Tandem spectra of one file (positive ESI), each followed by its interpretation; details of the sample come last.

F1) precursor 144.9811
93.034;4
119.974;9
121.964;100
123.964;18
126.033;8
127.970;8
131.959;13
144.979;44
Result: Reads as inorganic or metal-containing ion. This scan alone may not settle the call. It comes off at 489 s.

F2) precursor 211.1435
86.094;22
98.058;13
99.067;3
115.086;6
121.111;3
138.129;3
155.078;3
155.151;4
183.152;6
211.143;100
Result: Ion formula C11H19N2O2+; adduct and structure open. It comes off at 481 s.

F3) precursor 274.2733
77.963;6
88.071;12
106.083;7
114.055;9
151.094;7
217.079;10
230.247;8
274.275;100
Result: Tentative composition C16H36NO2+. This scan alone may not settle the call. It comes off at 507 s.

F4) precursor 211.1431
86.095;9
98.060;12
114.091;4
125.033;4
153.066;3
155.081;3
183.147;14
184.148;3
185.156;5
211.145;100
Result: Ion formula C11H19N2O2+; adduct and structure open. Class: Carboxylic acids and derivatives. It comes off at 493 s.
Fragment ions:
  211.145: precursor
  155.081: C7H11N2O2+ (loss of C4H8)
  153.066: C7H9N2O2+ (loss of C4H10)
  125.033: C5H5N2O2+ (loss of C6H14)
  114.091: C6H12NO+ (loss of C5H7NO)
  98.060: C5H8NO+
  86.095: C5H12N+

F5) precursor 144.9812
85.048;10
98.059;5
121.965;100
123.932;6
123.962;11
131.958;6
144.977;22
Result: Reads as inorganic or metal-containing ion. It comes off at 490 s.

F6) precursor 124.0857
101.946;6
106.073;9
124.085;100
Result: Ion formula C6H10N3+; adduct and structure open. This scan alone may not settle the call. It comes off at 466 s.

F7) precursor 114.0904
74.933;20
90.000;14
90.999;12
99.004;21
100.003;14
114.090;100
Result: Tentative composition C6H12NO+. This scan alone may not settle the call. It comes off at 487 s.

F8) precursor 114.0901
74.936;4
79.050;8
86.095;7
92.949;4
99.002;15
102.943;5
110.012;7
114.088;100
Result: Neutral losses: CO to 86.095. Small ions: 86.095 C5H12N+. Commonly read as 86.095 (leucine or isoleucine immonium), though other structures fit. It comes off at 508 s.

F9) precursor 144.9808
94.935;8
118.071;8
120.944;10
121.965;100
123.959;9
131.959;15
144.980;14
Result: Tentative composition C2H7ClO3P+. This scan alone may not settle the call. Much of the strong signal is not assigned to this ion. It comes off at 479 s.

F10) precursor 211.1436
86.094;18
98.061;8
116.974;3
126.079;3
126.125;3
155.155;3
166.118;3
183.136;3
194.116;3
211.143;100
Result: Ion formula C11H19N2O2+; adduct and structure open. This scan alone may not settle the call. It comes off at 494 s.

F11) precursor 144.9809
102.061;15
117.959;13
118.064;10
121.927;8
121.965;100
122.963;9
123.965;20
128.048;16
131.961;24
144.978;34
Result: Reads as inorganic or metal-containing ion. It comes off at 484 s.

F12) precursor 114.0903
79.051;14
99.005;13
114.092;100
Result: Ion formula C6H12NO+; adduct and structure open. This scan alone may not settle the call. It comes off at 505 s.

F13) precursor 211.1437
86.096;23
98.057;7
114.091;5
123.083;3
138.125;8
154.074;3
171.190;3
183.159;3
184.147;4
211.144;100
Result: [M+H]+ of C11H18N2O2; a weak lead is Cyclo(proline-leucine), CC(C)CC1NC(=O)C2CCCN2C1=O or something close to it. It comes off at 494 s.
Fragment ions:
  211.144: precursor
  114.091: C6H12NO+ (loss of C5H7NO)
  86.096: C5H12N+
Candidates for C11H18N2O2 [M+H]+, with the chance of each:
  Cyclo(proline-leucine), CC(C)CC1NC(=O)C2CCCN2C1=O 30%
  CCCCC1NC(=O)C2CCCN2C1=O 10%
  none of these 60%

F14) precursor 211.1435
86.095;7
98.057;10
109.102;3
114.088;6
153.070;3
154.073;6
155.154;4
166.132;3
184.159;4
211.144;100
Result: Tentative composition C11H19N2O2+. It comes off at 497 s.

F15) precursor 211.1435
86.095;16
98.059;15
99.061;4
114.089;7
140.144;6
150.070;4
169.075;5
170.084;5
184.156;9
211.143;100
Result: [M+H]+ of C11H18N2O2; a weak lead is Cyclo(proline-leucine), CC(C)CC1NC(=O)C2CCCN2C1=O or something close to it. Class: Carboxylic acids and derivatives. It comes off at 502 s.
Fragment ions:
  211.143: precursor
  140.144: C9H18N+ (loss of C2HNO2)
  114.089: C6H12NO+ (loss of C5H7NO)
  98.059: C5H8NO+
  86.095: C5H12N+
Candidates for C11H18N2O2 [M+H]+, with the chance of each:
  Cyclo(proline-leucine), CC(C)CC1NC(=O)C2CCCN2C1=O 44%
  CCCCC1NC(=O)C2CCCN2C1=O 4%
  none of these 52%

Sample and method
Mass spectrometer: maXis 4G
Run type: blank
Data set: AMG Bloom Attack
Tags: bacteria, cultures, bloom
Repository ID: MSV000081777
